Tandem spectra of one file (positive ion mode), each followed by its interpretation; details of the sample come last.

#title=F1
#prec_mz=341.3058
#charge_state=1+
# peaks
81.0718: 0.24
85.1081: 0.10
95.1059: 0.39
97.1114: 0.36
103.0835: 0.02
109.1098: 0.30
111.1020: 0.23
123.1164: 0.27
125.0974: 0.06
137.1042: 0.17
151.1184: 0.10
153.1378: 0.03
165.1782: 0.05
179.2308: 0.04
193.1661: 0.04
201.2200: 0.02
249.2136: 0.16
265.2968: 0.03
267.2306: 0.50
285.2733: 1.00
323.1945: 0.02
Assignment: Ion formula probably C21H41O3+. Observed at 11.6 min.

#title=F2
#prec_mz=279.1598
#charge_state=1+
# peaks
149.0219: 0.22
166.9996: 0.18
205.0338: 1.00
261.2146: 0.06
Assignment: Ion formula C16H23O4+; adduct and structure open. This scan alone may not settle the call. Some main peaks are unassigned, so the spectrum may be mixed. Observed at 11.4 min.

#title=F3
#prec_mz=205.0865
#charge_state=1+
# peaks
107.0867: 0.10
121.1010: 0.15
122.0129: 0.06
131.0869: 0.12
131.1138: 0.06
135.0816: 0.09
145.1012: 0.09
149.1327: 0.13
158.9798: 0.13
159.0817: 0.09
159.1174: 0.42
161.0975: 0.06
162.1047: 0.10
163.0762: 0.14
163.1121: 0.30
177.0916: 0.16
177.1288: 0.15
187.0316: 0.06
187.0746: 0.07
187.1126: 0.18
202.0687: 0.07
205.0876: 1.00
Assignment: Ion formula probably C12H13O3+. This scan alone may not settle the call. Observed at 10.6 min.

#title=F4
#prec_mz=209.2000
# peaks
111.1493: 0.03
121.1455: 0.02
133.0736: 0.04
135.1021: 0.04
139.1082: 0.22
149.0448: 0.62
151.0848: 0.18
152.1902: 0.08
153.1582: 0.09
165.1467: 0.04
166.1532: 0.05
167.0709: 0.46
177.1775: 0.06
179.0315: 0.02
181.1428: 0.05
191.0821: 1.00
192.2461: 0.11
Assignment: Formula: undetermined. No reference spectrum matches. Observed at 12.5 min.

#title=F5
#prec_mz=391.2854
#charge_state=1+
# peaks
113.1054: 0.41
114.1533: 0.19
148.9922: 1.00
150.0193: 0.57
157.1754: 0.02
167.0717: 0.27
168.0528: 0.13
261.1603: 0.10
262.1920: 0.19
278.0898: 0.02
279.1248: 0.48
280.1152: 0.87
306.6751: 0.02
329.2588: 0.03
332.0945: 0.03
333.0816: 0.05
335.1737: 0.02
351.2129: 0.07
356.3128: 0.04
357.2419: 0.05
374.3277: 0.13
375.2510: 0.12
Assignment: Ion formula probably C24H39O4+. This scan alone may not settle the call. Some main peaks are unassigned, so the spectrum may be mixed. Observed at 12.4 min.

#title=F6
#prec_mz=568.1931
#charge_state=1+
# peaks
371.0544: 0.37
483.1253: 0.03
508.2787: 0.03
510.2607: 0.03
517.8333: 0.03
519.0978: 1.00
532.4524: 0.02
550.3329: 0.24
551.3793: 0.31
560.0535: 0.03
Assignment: Reads as siloxane background ion. This scan alone may not settle the call. Observed at 11.1 min.

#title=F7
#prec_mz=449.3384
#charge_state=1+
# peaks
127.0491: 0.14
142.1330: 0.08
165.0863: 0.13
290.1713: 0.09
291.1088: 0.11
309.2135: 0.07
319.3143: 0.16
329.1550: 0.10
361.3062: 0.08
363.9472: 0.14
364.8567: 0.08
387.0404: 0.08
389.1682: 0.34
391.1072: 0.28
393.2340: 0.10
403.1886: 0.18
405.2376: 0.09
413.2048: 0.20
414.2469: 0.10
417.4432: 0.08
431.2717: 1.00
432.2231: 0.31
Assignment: Ion formula probably C26H45N2O4+. This scan alone may not settle the call. Some main peaks are unassigned, so the spectrum may be mixed. Observed at 11.2 min.

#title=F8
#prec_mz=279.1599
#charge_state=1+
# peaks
149.0239: 1.00 = C8H5O3+
Assignment: Tentatively Dibutyl phthalate, CCCCOC(=O)c1ccccc1C(=O)OCCCC or a related isomer (C16H22O4, [M+H]+). Likely class: Benzene and substituted derivatives. Observed at 13.0 min.
Ranked candidates for C16H22O4 [M+H]+: Dibutyl phthalate, CCCCOC(=O)c1ccccc1C(=O)OCCCC: 52%; Diisobutyl phthalate, CC(C)COC(=O)c1ccccc1C(=O)OCC(C)C: 6%; Octyl hydrogen phthalate, CCCCCCCCOC(=O)c1ccccc1C(=O)O: 4%; other: 38%

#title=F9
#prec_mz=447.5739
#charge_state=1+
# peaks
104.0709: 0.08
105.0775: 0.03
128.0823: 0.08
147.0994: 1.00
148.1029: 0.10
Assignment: Fragments with one fitting formula: 128.0823 C5H10N3O+, 104.0709 C4H10NO2+. Formula: undetermined. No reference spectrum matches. Observed at 11.7 min.

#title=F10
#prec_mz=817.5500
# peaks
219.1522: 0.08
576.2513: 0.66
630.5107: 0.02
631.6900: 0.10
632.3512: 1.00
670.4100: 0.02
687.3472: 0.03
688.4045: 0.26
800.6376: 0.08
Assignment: Ion formula probably C48H73N4O7+. This scan alone may not settle the call. Observed at 12.1 min.

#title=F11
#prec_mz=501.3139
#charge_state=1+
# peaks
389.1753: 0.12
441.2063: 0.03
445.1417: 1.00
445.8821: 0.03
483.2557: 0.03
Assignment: Ion formula probably C30H46O4P+. This scan alone may not settle the call. Some main peaks are unassigned, so the spectrum may be mixed. Observed at 11.5 min.

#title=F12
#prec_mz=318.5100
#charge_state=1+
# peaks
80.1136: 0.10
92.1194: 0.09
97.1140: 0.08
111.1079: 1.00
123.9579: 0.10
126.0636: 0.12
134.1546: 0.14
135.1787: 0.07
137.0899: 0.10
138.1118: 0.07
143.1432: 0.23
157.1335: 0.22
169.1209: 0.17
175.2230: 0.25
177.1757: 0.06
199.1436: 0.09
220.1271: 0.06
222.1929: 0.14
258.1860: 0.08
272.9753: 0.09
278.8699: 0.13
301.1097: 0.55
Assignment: Formula: undetermined. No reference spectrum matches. Observed at 11.4 min.

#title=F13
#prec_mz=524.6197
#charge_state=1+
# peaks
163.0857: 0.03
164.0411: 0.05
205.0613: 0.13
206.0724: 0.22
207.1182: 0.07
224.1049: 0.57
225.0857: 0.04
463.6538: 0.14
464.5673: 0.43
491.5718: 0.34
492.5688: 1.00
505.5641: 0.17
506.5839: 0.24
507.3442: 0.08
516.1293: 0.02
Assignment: Reads as inorganic or metal-containing ion. This scan alone may not settle the call. Observed at 11.9 min.

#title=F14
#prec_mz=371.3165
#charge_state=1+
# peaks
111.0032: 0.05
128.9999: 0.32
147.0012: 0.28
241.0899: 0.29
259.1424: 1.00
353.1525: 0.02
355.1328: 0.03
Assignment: Ion formula C22H43O4+; adduct and structure open. This scan alone may not settle the call. Some main peaks are unassigned, so the spectrum may be mixed. Observed at 11.8 min.

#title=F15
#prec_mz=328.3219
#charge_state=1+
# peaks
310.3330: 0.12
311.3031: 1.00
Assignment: Ion formula probably C20H42NO2+. Some main peaks are unassigned, so the spectrum may be mixed. Observed at 10.9 min.

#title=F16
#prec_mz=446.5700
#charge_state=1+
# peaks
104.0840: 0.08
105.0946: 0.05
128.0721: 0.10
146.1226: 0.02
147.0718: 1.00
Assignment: Reads as siloxane background ion. This scan alone may not settle the call. Observed at 11.7 min.

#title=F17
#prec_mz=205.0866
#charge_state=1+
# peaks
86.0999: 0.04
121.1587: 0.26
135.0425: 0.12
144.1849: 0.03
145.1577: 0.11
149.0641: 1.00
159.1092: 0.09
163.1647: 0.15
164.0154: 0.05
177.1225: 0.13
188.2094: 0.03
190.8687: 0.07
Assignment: Ion formula probably C12H13O3+. This scan alone may not settle the call. Some main peaks are unassigned, so the spectrum may be mixed. Observed at 12.2 min.

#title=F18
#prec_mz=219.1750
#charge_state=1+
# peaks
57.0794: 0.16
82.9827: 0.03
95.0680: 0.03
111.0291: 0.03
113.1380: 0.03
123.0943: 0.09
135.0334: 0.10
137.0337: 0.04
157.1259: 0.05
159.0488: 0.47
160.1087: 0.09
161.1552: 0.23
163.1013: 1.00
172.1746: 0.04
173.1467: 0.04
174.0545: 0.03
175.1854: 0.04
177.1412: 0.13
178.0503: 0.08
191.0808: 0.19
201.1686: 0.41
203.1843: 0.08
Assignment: Ion formula probably C15H23O+. This scan alone may not settle the call. Some main peaks are unassigned, so the spectrum may be mixed. Observed at 12.5 min.

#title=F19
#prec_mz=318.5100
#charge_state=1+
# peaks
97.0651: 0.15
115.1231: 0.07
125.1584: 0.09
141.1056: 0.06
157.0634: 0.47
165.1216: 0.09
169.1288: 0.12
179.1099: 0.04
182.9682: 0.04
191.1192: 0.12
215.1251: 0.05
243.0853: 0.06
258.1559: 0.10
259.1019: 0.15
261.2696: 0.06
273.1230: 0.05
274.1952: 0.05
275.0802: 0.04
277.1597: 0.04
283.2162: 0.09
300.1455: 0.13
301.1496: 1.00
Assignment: Fragments with one fitting formula: 115.1231 C6H15N2+, 97.0651 C6H9O+. Formula: undetermined. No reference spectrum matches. Observed at 12.2 min.

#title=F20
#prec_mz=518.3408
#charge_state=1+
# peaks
105.0874: 0.04
154.1289: 0.05
191.2252: 0.07
194.0800: 0.04
205.0276: 0.05
206.8732: 0.05
230.0255: 0.05
305.2200: 0.05
389.1886: 1.00 = C22H30O4P+
445.2512: 0.60 = C26H38O4P+ (C4H11N lost)
473.3695: 0.05
501.3144: 0.29 = C30H46O4P+ (NH3 lost)
Assignment: Ion formula probably C30H49NO4P+. This ion alone may not settle the call. Observed at 11.3 min.

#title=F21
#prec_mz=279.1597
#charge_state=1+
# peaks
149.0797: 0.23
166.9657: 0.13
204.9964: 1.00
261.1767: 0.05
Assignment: Ion formula C16H23O4+; adduct and structure open. This scan alone may not settle the call. Some main peaks are unassigned, so the spectrum may be mixed. Observed at 11.9 min.

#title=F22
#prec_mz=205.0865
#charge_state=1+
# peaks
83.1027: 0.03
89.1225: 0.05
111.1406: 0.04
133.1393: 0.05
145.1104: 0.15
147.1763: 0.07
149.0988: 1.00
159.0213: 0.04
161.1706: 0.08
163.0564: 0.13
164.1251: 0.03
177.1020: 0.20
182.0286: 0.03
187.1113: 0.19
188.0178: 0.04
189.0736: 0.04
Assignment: Ion formula probably C12H13O3+. This scan alone may not settle the call. Some main peaks are unassigned, so the spectrum may be mixed. Observed at 11.5 min.

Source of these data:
Species: Homo sapiens
Acquired on: LTQ Velos ETD
Material: cerebrospinal fluid
Method: LC-MS/MS lipidomics, positive mode
Clinical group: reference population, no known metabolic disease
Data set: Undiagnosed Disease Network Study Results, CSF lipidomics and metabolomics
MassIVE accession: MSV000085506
